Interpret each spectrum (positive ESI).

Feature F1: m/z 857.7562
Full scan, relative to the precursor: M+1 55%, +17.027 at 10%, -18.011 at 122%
71.0862:6[C5H11+] 81.0707:3[C6H9+] 85.1020:4[C6H13+] 85.1130:2 95.0329:2 95.0861:3[C7H11+] 97.0354:5 97.1017:2[C7H13+] 212.8086:2 378.2907:3 551.5043:3[C35H67O4+] 573.4845:5 579.5350:6 601.5198:8[C37H70NaO4+] 645.0118:2 707.9806:3 828.0467:3 857.7543:100[C53H102NaO6+ (precursor)]
Result: Tentative composition C53H102NaO6+. RT 17.1 min. CE 30.

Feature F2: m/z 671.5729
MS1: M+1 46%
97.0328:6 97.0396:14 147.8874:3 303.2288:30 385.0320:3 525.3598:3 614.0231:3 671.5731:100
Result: Composition C45H76NaO2+; not identified further. Another ion of the same compound would help confirm this. RT 17.3 min. CE 30.

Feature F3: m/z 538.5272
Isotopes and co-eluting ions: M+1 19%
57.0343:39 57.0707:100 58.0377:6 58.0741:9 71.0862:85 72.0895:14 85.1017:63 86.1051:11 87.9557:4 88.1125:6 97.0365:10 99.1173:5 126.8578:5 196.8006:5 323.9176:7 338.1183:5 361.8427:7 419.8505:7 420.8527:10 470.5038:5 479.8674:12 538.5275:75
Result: Low-mass fragments fit 88.1125 C5H14N+, 85.1017 C6H13+. RT 17.3 min. CE 30.

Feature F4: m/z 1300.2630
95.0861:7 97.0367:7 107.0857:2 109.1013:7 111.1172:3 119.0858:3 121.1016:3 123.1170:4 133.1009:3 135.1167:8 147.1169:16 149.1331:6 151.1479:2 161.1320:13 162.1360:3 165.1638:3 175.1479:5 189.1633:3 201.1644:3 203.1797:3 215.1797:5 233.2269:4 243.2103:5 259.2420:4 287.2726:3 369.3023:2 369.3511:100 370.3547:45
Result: Low-mass fragments fit 149.1331 C11H17+, 147.1169 C11H15+, 135.1167 C10H15+, 109.1013 C8H13+, 95.0861 C7H11+. RT 17.5 min. CE 30.

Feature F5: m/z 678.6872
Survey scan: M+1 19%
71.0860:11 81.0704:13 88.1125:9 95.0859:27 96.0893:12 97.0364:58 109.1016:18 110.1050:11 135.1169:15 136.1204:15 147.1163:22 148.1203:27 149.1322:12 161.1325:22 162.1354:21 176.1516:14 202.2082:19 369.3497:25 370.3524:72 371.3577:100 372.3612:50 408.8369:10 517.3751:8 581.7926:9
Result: Low-mass fragments fit 161.1325 C12H17+, 135.1169 C10H15+, 109.1016 C8H13+, 95.0859 C7H11+, 88.1125 C5H14N+, 81.0704 C6H9+, 71.0860 C5H11+. RT 17.5 min. CE 30.

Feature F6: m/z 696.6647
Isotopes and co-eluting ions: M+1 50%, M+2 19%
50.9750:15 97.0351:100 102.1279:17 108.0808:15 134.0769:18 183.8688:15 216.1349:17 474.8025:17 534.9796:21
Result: Low-mass fragments fit 108.0808 C7H10N+, 102.1279 C6H16N+. RT 17.6 min. CE 30.

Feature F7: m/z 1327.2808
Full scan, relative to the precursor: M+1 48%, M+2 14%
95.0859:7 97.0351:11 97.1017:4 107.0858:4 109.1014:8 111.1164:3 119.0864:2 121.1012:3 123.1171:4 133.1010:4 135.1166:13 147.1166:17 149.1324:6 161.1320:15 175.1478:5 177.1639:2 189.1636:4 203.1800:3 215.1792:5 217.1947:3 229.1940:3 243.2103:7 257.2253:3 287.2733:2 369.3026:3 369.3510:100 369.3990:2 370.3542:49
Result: Low-mass fragments fit 149.1324 C11H17+, 109.1014 C8H13+, 95.0859 C7H11+. RT 17.7 min. CE 30.

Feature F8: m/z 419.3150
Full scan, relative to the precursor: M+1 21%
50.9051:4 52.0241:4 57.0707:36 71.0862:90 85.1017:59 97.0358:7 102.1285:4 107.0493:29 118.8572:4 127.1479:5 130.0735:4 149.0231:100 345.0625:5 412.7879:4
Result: Low-mass fragments fit 107.0493 C7H7O+, 85.1017 C6H13+. RT 17.7 min. CE 30.

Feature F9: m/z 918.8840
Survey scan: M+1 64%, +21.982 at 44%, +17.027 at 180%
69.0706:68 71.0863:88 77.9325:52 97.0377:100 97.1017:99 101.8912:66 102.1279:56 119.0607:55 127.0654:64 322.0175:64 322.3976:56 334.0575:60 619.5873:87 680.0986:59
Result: Tentative composition C59H116NO5+. RT 17.8 min. CE 30.

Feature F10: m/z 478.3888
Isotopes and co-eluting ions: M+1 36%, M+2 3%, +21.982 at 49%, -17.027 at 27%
88.1126:100[C5H14N+] 97.0342:5 97.0394:5 102.1281:12[C6H16N+] 151.8442:4 241.1590:5[C17H21O+] 297.2249:4 360.8393:5 361.4315:4
Result: Tentative composition C29H52NO4+. Confidence 0.74. RT 18.0 min. CE 30.

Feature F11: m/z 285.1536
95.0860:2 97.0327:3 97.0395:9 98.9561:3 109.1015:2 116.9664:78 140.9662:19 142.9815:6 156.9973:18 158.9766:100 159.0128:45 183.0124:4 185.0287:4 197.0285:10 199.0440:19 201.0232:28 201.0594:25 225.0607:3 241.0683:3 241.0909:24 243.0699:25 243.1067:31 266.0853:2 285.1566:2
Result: Losses from the precursor: C3H6 to 243.1067. Low-mass fragments fit 97.0395 C4H5N2O+. The spectrum may be mixed. RT 18.1 min. CE 30.

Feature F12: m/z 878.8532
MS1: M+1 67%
71.0863:100[C5H11+] 81.0705:22[C6H9+] 81.9838:11 85.1019:65[C6H13+] 97.0359:56 97.1015:14[C7H13+] 195.2058:12 398.7504:12 487.9535:12 537.5240:16[C35H69O3+] 551.5361:19 565.5522:36 577.5535:26 579.5654:32 591.5476:13 605.5751:38 754.7886:14
Result: Tentative composition C56H112NO5+. This scan alone may not settle the call. Confidence 0.69. RT 18.2 min. CE 30.

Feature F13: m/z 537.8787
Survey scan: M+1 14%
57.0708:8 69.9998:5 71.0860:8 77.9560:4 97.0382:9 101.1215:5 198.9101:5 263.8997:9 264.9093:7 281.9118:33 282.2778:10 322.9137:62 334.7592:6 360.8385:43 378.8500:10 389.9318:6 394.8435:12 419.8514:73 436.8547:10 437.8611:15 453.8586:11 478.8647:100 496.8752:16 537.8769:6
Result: Likely inorganic or metal-containing ion. Confidence 0.80. RT 18.5 min. CE 30.

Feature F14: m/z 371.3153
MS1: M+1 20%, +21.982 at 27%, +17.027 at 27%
55.0549:8[C4H7+] 57.0707:23[C4H9+] 59.9516:5 67.0549:9[C5H7+] 71.0863:28[C5H11+] 83.0496:7[C5H7O+] 83.0861:5[C6H11+] 91.0579:5 97.0387:15 101.0599:47[C5H9O2+] 105.0336:13[C7H5O+] 109.1013:40[C8H13+] 110.1048:18 111.0443:56[C6H7O2+] 129.0546:100[C6H9O3+] 147.0650:70[C6H11O4+] 263.0254:5 268.2652:5
Result: Tentatively Di(2-ethylhexyl) adipate, CCCCC(CC)COC(=O)CCCCC(=O)OCC(CC)CCCC (C22H42O4, [M+H]+). Confidence 0.70. RT 18.7 min. CE 30.
Possible structures for C22H42O4 [M+H]+ (probability): Di(2-ethylhexyl) adipate, CCCCC(CC)COC(=O)CCCCC(=O)OCC(CC)CCCC: 70%; other: 30%

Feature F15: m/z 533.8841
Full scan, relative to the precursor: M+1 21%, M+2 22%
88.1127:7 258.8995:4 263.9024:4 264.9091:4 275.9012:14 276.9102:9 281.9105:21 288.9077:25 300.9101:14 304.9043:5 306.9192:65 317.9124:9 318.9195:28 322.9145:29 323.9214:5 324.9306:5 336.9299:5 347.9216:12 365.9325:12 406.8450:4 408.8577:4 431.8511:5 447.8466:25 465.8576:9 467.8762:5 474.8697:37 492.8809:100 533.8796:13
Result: Likely inorganic or metal-containing ion. Confidence 0.80. RT 18.7 min. CE 30.

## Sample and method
Species: Mus musculus
MS platform: Thermo Q Exactive Plus Orbitrap
Time: 48 hours after transfection
Method: positive ionization, reversed phase lipidomics
Material: Neuro2A cells
Strain: N2A Piezo1 knockout cell line
Run details: chromatography: Reversed phase; Agilent InfinityLab Poroshell 120 EC-C18 (100 x 3mm,2.7um)
Title: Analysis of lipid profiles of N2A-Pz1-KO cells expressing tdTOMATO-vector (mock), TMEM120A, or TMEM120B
